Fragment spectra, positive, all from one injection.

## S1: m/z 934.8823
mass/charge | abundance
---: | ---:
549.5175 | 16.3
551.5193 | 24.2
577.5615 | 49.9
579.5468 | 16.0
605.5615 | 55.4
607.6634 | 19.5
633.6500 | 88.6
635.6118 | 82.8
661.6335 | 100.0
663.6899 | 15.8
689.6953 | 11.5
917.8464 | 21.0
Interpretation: Composition C59H116NO6+; not identified further. Eluted at 1773 s.

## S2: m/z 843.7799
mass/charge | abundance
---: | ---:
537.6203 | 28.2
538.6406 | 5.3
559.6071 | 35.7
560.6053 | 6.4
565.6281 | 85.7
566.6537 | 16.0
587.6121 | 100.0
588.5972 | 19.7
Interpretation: Best ion formula, uncertain: C53H104NaO5+. This ion alone may not settle the call. Eluted at 1768 s.

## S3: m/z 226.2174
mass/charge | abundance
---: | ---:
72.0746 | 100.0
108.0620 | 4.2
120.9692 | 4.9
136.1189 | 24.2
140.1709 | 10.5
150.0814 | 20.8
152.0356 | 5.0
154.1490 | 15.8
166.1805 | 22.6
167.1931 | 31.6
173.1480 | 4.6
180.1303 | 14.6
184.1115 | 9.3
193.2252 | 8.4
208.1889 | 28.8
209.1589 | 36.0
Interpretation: Best ion formula, uncertain: C14H28NO+. A better scan would help confirm this. Much of the strong signal is not assigned to this ion. Eluted at 1787 s.

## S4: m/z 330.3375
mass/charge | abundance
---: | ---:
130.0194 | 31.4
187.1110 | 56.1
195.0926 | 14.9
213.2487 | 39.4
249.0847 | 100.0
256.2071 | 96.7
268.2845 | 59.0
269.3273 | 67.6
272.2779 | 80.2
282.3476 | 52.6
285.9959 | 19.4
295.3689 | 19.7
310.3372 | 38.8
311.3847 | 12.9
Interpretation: Best ion formula, uncertain: C20H44NO2+. Much of the strong signal is not assigned to this ion. Eluted at 1773 s.

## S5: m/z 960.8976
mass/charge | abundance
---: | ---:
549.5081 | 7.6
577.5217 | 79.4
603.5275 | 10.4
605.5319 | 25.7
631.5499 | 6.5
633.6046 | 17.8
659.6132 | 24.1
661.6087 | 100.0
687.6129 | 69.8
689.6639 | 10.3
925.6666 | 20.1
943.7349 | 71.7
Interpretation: Composition C61H118NO6+; not identified further. Eluted at 1769 s.

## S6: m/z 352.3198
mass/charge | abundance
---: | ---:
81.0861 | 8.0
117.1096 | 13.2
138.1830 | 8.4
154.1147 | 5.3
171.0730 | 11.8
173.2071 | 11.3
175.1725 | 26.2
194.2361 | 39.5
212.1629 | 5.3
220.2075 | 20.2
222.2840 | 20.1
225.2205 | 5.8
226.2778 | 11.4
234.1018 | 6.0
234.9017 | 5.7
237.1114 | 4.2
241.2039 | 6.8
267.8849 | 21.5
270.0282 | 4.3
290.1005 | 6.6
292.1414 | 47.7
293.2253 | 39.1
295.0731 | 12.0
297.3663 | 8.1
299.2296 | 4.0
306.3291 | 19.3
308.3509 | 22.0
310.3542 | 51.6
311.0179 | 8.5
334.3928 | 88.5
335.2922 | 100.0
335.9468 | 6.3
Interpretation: Neutral losses: NH3 to 335.2922. Best ion formula, uncertain: C20H43NNaO2+. This ion alone may not settle the call. Much of the strong signal is not assigned to this ion. Eluted at 1783 s.

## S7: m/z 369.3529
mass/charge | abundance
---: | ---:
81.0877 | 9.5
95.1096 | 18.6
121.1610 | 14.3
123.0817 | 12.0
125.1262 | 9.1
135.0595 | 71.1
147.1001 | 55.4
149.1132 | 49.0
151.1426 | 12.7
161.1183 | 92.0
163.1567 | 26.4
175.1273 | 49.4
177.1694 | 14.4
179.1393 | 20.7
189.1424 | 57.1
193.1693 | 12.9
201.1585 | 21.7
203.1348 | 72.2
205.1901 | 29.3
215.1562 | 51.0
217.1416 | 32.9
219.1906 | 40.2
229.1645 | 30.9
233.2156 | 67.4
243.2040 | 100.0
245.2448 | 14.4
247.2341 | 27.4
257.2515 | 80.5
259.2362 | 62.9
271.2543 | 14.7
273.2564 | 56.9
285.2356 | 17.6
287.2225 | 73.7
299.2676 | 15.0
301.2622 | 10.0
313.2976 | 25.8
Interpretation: Composition C27H45+; not identified further. A better scan would help confirm this. Much of the strong signal is not assigned to this ion. Eluted at 1780 s.

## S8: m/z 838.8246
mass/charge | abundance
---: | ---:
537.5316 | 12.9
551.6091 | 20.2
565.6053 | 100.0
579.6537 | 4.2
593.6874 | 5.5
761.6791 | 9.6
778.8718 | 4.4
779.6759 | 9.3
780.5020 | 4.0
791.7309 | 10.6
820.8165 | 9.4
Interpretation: Best ion formula, uncertain: C53H108NO5+. Eluted at 1766 s.

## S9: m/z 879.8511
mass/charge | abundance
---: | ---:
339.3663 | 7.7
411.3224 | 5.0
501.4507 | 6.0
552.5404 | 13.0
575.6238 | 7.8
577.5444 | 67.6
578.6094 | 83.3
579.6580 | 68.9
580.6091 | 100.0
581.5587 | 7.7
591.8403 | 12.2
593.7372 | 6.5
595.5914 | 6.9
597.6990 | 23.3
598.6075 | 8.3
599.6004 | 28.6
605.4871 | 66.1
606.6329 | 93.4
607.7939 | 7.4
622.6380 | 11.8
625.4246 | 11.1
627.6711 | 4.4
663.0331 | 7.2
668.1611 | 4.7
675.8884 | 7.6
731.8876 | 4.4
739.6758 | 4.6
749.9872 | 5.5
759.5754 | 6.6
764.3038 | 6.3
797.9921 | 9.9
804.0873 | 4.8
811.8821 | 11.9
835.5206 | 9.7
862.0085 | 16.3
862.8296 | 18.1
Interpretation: Best ion formula, uncertain: C55H111N2O5+. This ion alone may not settle the call. Eluted at 1768 s.

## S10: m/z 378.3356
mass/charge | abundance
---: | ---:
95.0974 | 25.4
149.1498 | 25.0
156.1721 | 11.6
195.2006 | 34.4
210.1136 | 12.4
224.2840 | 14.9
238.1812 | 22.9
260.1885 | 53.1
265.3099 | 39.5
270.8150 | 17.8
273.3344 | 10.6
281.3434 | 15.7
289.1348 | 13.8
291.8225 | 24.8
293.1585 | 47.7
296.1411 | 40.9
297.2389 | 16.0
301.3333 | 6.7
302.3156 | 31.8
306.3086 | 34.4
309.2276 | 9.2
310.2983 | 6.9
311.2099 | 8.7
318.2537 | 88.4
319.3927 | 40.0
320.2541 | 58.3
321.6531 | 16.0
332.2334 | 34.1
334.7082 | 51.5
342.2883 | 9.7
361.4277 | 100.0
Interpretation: Composition C22H45NNaO2+; not identified further. This ion alone may not settle the call. Much of the strong signal is not assigned to this ion. Eluted at 1780 s.

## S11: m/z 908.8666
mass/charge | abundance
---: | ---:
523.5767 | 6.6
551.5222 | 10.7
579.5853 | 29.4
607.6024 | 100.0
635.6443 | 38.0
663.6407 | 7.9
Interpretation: Composition C57H114NO6+; not identified further. Eluted at 1775 s.

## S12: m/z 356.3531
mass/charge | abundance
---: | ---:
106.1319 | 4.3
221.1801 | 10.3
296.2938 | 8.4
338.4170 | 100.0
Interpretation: Composition C22H46NO2+; not identified further. Much of the strong signal is not assigned to this ion. Eluted at 1764 s.

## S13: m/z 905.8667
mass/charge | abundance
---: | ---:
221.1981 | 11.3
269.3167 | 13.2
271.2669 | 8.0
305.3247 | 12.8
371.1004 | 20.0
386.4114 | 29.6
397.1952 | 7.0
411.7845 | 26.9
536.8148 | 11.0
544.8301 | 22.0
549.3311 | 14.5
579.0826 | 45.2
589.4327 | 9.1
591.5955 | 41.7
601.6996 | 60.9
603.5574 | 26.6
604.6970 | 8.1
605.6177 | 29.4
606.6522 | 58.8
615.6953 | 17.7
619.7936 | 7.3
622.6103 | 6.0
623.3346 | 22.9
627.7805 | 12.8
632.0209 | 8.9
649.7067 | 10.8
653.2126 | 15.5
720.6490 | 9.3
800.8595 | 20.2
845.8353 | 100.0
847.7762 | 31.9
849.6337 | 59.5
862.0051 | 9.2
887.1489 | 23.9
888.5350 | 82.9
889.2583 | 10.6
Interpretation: Best ion formula, uncertain: C57H113N2O5+. This ion alone may not settle the call. Eluted at 1765 s.

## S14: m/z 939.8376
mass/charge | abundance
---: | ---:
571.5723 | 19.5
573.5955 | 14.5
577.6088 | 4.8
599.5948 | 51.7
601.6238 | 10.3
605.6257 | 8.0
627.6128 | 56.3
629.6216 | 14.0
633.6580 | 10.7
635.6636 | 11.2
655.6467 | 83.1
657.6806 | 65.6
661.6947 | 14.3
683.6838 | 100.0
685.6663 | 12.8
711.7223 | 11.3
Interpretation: Best ion formula, uncertain: C59H112NaO6+. A better scan would help confirm this. Eluted at 1774 s.

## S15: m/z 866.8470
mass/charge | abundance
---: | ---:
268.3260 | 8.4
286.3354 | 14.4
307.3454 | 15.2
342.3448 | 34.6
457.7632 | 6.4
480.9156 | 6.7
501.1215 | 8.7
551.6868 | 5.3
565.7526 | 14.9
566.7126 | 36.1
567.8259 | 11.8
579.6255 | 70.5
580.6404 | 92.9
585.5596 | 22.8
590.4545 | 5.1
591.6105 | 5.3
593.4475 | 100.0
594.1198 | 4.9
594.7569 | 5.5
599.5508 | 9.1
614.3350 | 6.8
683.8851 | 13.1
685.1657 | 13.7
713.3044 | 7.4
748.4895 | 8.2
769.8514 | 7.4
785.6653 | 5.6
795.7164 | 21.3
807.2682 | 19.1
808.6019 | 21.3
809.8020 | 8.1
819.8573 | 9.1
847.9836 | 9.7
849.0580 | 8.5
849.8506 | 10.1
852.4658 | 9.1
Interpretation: Best ion formula, uncertain: C55H110NO5+. What was isolated is the M+2 isotope of that ion. Eluted at 1767 s.

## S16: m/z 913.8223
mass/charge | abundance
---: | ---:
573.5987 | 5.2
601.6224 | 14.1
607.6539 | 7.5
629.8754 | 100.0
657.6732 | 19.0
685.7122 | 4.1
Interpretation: Composition C57H110NaO6+; not identified further. A better scan would help confirm this. Much of the strong signal is not assigned to this ion. Eluted at 1777 s.

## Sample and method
Organism: Homo sapiens
Acquired on: LTQ Orbitrap Velos
Treatment: viral protein M plasmid
Material: cells
Time: 48 h
Strain: HEK293T
Dataset: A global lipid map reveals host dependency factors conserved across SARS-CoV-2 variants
